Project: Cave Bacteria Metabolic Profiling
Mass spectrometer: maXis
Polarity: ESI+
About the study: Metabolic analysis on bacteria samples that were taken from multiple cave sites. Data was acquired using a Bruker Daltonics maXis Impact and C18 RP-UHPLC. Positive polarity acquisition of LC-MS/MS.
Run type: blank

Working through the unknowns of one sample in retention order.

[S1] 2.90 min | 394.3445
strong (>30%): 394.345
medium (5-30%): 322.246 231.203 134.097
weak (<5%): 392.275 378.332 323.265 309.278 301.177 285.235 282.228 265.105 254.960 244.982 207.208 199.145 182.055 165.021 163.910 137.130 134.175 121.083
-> Best ion formula, uncertain: C28H44N+. A better scan would help confirm this.

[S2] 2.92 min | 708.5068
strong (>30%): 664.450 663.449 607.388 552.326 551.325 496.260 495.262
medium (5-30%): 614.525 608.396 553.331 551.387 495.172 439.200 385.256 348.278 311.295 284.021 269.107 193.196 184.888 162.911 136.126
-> Neutral losses: C2H7N to 663.449. No confident formula. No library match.

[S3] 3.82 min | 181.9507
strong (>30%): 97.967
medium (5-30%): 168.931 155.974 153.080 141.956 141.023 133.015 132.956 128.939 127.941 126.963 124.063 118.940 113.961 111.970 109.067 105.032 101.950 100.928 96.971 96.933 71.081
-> Likely inorganic or metal-containing ion. A better scan would help confirm this.

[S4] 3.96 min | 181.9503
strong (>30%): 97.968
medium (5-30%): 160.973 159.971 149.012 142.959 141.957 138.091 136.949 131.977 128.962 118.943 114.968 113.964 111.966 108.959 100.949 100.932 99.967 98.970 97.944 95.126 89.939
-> Likely inorganic or metal-containing ion.

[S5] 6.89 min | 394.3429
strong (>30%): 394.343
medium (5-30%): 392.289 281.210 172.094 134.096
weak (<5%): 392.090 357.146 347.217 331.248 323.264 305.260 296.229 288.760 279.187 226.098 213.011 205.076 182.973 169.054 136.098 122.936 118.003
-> Best ion formula, uncertain: C28H44N+. A better scan would help confirm this.

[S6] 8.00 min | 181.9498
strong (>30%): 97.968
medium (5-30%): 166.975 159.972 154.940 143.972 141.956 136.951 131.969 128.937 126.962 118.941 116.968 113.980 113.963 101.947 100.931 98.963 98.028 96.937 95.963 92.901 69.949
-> Likely inorganic or metal-containing ion. A better scan would help confirm this.

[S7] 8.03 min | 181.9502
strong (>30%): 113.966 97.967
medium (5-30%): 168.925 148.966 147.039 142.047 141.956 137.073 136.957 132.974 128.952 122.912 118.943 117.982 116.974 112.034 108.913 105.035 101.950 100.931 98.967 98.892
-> Likely inorganic or metal-containing ion. A better scan would help confirm this.

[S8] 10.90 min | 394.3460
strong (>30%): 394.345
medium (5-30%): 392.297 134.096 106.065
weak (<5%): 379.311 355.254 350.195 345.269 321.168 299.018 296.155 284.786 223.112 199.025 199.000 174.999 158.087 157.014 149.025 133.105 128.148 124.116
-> Best ion formula, uncertain: C28H44N+. A better scan would help confirm this.

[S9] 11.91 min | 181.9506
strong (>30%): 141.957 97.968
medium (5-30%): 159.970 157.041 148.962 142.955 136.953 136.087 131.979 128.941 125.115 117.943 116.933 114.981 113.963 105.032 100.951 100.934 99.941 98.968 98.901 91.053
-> Likely inorganic or metal-containing ion. A better scan would help confirm this.

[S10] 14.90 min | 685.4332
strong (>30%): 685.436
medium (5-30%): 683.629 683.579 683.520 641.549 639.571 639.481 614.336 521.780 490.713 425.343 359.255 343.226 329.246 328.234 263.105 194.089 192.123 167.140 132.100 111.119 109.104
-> Best ion formula, uncertain: C42H63NaO4P+. This ion alone may not settle the call.

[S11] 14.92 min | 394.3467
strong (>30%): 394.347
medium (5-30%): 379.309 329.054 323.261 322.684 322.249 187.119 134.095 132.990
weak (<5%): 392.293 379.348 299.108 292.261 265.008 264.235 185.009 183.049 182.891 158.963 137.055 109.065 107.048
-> Best ion formula, uncertain: C28H44N+. A better scan would help confirm this.

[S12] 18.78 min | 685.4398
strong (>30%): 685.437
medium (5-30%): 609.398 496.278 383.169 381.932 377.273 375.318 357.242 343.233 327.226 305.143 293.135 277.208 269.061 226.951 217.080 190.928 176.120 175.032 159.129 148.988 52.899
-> Best ion formula, uncertain: C42H63NaO4P+. This ion alone may not settle the call.

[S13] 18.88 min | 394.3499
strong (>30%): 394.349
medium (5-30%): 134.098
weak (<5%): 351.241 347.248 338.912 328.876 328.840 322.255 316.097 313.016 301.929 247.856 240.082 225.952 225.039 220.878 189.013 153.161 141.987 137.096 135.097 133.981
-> Best ion formula, uncertain: C28H44N+. A better scan would help confirm this.

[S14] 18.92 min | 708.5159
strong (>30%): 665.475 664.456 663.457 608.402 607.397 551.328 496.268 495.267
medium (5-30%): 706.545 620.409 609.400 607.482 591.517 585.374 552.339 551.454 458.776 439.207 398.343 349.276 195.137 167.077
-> Neutral losses: C2H7N to 663.457. Candidate ion formulas, none certain: C37H75NO9P+, score 0.26. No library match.

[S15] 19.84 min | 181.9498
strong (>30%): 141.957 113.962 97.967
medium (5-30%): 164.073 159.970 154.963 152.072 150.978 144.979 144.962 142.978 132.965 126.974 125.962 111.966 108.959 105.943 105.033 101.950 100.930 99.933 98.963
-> Likely inorganic or metal-containing ion. A better scan would help confirm this.
